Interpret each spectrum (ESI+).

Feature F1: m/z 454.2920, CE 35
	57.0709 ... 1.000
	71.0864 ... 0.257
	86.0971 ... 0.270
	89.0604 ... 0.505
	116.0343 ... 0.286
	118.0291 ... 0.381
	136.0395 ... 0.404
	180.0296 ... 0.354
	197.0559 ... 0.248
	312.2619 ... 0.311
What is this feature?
Low-mass fragments fit 116.0343 C4H6NO3+. tR 0.9 min.

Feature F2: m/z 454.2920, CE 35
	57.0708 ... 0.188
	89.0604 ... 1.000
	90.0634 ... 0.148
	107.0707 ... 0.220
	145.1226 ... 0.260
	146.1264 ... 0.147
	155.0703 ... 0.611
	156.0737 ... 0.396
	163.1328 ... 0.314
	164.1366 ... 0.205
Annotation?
Low-mass fragments fit 163.1328 C8H19O3+, 155.0703 C8H11O3+, 145.1226 C8H17O2+, 107.0707 C4H11O3+, 89.0604 C4H9O2+. Often a marker: 89.0604 (polyethylene glycol unit); isomers are possible. tR 0.4 min.

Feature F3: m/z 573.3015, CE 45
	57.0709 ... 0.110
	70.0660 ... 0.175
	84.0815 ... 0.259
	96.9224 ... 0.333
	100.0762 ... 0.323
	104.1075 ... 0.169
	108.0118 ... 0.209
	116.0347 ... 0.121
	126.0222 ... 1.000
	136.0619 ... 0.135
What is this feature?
Low-mass fragments fit 116.0347 C4H6NO3+, 104.1075 C5H14NO+, 100.0762 C5H10NO+. Often a marker: 104.1075 (choline); isomers are possible. tR 0.6 min.

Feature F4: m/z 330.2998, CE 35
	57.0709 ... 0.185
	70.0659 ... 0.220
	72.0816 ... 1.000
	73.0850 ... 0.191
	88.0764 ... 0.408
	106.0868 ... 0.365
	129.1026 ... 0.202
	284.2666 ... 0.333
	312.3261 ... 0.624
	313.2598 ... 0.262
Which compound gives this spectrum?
Best ion formula, uncertain: C19H40NO3+. Confidence 0.82. tR 0.3 min.
Assigned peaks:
- 70.0659 C4H8N+
- 72.0816 C4H10N+
- 88.0764 C4H10NO+
- 106.0868 C4H12NO2+

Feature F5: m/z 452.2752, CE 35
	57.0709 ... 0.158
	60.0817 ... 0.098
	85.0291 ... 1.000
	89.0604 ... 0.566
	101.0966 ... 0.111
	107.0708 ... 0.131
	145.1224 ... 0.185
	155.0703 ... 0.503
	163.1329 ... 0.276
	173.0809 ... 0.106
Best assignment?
Low-mass fragments fit 163.1329 C8H19O3+, 155.0703 C8H11O3+, 145.1224 C8H17O2+, 107.0708 C4H11O3+, 101.0966 C6H13O+. The spectrum may be mixed. tR 1.3 min.

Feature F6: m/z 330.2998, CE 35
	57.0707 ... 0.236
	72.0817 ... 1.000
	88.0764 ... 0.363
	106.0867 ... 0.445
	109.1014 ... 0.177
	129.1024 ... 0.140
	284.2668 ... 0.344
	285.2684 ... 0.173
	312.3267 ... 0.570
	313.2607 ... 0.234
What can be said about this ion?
Best ion formula, uncertain: C19H40NO3+. Confidence 0.82. The spectrum may be mixed. tR 0.0 min.
Assigned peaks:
- 57.0707 C4H9+
- 72.0817 C4H10N+
- 88.0764 C4H10NO+
- 106.0867 C4H12NO2+
- 109.1014 C8H13+

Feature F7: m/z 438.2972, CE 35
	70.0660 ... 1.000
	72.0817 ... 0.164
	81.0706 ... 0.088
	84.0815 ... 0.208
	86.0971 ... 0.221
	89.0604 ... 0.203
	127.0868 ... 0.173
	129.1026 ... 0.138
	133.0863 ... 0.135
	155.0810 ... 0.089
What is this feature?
Best ion formula, uncertain: C21H45NO6P+. The call may need more than this one scan. Confidence 0.51. tR 0.4 min.
Assigned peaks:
- 70.0660 C4H8N+
- 72.0817 C4H10N+
- 81.0706 C6H9+
- 84.0815 C5H10N+
- 86.0971 C5H12N+

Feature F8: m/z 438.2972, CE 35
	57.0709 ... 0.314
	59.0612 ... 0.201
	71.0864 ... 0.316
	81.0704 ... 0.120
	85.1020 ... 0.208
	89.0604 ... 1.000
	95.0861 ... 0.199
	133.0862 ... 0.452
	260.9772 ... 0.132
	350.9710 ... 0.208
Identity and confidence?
Low-mass fragments fit 133.0862 C6H13O3+, 95.0861 C7H11+, 81.0704 C6H9+. Often a marker: 133.0862 (polyethylene glycol unit); isomers are possible. tR 0.2 min.

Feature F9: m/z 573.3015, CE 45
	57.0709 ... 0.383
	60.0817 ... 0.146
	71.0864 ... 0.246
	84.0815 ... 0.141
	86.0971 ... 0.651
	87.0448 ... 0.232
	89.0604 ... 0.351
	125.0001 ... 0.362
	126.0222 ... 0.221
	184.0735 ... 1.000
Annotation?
Unknown. tR 0.8 min.

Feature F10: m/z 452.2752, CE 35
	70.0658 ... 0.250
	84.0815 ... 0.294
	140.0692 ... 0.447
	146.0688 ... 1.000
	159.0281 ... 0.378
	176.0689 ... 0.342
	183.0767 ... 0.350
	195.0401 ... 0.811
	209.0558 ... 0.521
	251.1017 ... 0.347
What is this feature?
Ranked ion formulas (unconfirmed): C23H38N3O6+ 0.09. tR 0.6 min.

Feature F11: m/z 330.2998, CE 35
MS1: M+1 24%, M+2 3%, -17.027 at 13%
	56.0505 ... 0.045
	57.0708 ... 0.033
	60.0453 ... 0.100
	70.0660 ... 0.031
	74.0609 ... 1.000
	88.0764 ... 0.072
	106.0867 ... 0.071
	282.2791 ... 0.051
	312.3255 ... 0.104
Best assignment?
Best ion formula, uncertain: C19H40NO3+. The call may need more than this one scan. Confidence 0.84. tR 1.3 min.
Assigned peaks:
- 74.0609 C3H8NO+
- 88.0764 C4H10NO+
- 106.0867 C4H12NO2+
- 282.2791 C18H36NO+ (CH4O2 lost)

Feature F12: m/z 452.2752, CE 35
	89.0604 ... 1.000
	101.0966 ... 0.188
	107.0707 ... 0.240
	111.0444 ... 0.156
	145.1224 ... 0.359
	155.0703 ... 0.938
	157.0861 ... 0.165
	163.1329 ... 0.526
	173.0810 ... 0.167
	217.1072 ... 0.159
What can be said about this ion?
Low-mass fragments fit 163.1329 C8H19O3+, 157.0861 C8H13O3+, 155.0703 C8H11O3+, 145.1224 C8H17O2+, 111.0444 C6H7O2+, 107.0707 C4H11O3+, 101.0966 C6H13O+. tR 0.3 min.

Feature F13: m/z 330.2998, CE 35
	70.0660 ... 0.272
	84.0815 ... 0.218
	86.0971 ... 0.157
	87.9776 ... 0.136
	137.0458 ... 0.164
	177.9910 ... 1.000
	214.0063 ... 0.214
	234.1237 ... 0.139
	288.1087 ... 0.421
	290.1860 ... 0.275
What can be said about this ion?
Best ion formula, uncertain: C19H40NO3+. Some main peaks are unassigned, so the spectrum may be mixed. tR 0.5 min.

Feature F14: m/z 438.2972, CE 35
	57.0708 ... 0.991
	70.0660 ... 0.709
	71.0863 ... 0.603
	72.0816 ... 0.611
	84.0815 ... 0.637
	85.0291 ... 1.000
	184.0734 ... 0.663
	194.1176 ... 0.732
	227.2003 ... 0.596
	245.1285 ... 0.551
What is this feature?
Unassigned. tR 0.9 min.

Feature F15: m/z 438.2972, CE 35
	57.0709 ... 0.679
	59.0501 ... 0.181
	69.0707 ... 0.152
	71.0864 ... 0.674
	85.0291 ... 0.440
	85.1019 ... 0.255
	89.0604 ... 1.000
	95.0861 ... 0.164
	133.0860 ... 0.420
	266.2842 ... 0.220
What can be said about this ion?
Best ion formula, uncertain: C21H45NO6P+. Confidence 0.55. tR 1.1 min.
Assigned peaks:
- 69.0707 C5H9+
- 71.0864 C5H11+
- 85.0291 C4H5O2+
- 85.1019 C6H13+
- 95.0861 C7H11+
- 266.2842 C18H36N+ (C3H9O6P lost)

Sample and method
Sample origin: Homo sapiens
Instrument: Thermo LTQ XL
Preparation in this study: Tissue homogenized in 80% methanol, then dichloromethane/methanol (3:1) for lipids; dried extract. UPLC on C18 (50 x 2.1 mm, 1.7 um) with HRMS on Thermo LTQ XL, positive and negative modes.
Sample metadata: material: lung tissue; chromatography: Reversed phase; ACQUITY UPLC BEH C18 (50 x 2.1mm,1.7um)
Data set: Tissue Lipidomic Profiling for Detection of Non-Small Cell Lung Cancer
